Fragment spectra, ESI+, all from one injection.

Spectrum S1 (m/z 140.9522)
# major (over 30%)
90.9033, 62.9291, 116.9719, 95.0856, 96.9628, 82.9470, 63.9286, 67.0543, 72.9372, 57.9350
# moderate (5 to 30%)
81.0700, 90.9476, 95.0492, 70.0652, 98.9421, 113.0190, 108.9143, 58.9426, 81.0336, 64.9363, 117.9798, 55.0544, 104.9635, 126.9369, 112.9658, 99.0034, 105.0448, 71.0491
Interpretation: Likely inorganic or metal-containing ion. This scan alone may not settle the call. The spectrum may be mixed. Elutes at 809 s. CE 60.

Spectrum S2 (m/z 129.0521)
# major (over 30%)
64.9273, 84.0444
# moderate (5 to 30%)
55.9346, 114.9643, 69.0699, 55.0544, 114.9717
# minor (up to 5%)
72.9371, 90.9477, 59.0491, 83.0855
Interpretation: Tentative composition C4H10NaO3+. This spectrum alone may not be enough to confirm it. Some main peaks are unassigned, so the spectrum may be mixed. The spectrum may be mixed. Elutes at 813 s. CE 60.

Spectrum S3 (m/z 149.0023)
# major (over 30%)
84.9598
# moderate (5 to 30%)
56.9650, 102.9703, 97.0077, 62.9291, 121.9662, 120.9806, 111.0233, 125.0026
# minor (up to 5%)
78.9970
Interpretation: Reads as calcium adduct ion (CaC5H5N2O+). The spectrum may be mixed. Elutes at 809 s. CE 60.

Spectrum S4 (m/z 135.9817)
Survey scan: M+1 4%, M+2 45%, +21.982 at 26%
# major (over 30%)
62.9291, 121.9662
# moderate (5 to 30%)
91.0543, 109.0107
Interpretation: Likely inorganic or metal-containing ion. Elutes at 813 s. CE 60.

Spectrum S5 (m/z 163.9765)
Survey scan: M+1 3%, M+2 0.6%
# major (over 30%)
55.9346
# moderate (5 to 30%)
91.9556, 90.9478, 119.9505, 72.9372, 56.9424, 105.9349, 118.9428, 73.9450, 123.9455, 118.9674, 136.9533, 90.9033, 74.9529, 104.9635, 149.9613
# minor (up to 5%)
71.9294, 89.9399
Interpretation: Likely inorganic or metal-containing ion. Elutes at 812 s. CE 60.

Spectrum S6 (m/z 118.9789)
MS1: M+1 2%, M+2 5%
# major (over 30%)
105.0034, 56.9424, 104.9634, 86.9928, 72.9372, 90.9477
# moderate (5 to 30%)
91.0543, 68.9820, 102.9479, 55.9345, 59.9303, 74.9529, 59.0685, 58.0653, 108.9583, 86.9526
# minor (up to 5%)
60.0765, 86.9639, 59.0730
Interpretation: Reads as iron adduct ion (FeC2H7O2+). Elutes at 813 s. CE 60.

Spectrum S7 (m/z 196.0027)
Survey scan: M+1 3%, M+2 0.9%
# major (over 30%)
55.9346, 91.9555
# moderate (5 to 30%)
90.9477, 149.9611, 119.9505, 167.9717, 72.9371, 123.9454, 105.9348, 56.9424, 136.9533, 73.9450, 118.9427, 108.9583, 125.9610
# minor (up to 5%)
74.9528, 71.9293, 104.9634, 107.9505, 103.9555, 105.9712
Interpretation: Likely inorganic or metal-containing ion. Elutes at 813 s. CE 60.

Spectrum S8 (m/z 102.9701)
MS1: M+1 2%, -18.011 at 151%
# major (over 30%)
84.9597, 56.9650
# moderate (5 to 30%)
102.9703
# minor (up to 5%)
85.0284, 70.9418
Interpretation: Likely inorganic or metal-containing ion. Elutes at 811 s. CE 60.

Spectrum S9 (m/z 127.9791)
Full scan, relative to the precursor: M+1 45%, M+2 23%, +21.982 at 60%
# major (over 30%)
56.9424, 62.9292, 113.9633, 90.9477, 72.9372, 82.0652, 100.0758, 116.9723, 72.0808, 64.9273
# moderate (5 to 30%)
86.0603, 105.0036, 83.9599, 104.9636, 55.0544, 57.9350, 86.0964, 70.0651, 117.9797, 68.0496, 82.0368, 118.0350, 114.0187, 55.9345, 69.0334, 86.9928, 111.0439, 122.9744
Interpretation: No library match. No confident formula. Elutes at 812 s. CE 60.

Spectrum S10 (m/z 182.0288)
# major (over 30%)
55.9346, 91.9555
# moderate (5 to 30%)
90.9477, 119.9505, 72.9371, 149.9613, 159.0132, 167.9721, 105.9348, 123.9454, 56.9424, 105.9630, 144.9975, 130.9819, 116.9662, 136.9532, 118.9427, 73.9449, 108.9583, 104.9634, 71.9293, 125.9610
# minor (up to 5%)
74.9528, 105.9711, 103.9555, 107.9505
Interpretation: Likely inorganic or metal-containing ion. The spectrum may be mixed. Elutes at 810 s. CE 60.

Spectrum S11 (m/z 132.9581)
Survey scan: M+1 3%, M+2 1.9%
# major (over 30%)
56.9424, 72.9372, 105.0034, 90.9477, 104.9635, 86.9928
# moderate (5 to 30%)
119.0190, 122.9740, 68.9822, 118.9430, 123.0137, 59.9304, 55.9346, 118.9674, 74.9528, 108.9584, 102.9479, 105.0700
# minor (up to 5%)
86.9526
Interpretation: Likely inorganic or metal-containing ion. Elutes at 810 s. CE 60.

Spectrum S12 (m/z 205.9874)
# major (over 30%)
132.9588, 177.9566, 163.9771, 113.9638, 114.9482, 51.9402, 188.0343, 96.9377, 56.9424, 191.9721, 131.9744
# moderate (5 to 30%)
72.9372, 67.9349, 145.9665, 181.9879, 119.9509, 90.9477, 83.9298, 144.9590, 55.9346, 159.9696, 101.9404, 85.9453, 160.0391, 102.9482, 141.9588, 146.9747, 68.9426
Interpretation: Likely inorganic or metal-containing ion. Elutes at 810 s. CE 60.

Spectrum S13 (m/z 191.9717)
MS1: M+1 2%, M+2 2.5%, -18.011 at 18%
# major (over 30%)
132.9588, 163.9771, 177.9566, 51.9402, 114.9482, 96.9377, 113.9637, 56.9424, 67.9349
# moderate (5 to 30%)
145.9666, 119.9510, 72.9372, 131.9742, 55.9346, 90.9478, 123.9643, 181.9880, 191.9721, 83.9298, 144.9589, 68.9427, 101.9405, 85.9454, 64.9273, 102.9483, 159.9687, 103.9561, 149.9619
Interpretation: Likely inorganic or metal-containing ion. Elutes at 811 s. CE 60.

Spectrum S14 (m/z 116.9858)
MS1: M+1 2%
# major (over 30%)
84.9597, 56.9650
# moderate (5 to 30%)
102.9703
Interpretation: Likely inorganic or metal-containing ion. Elutes at 811 s. CE 60.

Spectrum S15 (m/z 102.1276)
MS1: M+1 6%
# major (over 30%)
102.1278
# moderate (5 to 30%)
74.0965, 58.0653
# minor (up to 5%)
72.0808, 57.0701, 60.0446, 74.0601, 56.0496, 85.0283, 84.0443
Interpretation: Likely formula C6H15N ([M+H]+, ion C6H16N+). Class: Organonitrogen compounds. Elutes at 810 s. CE 60.
Candidates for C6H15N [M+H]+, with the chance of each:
- Triethylamine, CCN(CC)CC (0.34)
- none of these (0.66)
Annotated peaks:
- 102.1278 = C6H16N+ (precursor)
- 74.0965 = C4H12N+ (C2H4 lost)
- 72.0808 = C4H10N+ (C2H6 lost)
- 58.0653 = C3H8N+ (C3H8 lost)
- 57.0701 = C4H9+ (C2H7N lost)

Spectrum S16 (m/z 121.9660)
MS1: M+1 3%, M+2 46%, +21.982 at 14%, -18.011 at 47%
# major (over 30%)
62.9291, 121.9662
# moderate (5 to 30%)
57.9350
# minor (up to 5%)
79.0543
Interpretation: Likely inorganic or metal-containing ion. Elutes at 810 s. CE 60.

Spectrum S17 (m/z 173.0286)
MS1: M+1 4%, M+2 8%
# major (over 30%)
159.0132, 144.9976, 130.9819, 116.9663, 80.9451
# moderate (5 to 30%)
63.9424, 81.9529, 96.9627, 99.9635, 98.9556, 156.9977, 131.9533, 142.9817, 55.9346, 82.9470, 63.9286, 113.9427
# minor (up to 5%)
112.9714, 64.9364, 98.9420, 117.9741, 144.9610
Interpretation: Likely inorganic or metal-containing ion. Elutes at 812 s. CE 60.

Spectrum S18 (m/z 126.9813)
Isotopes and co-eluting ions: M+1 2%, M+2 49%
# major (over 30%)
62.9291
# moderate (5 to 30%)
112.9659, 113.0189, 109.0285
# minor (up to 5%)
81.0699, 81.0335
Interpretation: Reads as copper adduct ion (CuC2H8O2+). Elutes at 812 s. CE 60.

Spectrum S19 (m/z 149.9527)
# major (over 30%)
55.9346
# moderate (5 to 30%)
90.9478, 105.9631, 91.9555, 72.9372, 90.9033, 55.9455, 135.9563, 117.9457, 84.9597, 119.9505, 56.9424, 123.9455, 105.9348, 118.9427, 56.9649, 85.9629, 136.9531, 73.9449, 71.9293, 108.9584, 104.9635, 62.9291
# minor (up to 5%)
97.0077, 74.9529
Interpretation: Likely inorganic or metal-containing ion. The spectrum may be mixed. Elutes at 813 s. CE 60.

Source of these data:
Mass spectrometer: Thermo Q Exactive Orbitrap
Material: cytokinin standard mix
Run type: standard
Method: positive mode, data-dependent top5 MS2
This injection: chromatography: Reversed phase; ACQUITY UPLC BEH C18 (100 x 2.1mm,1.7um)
Project: Metabolomics analysis of Cormus domestica (L.) fruits and the valorisation of an ethnobotanical heritage of culinary and medicinal uses in Italy
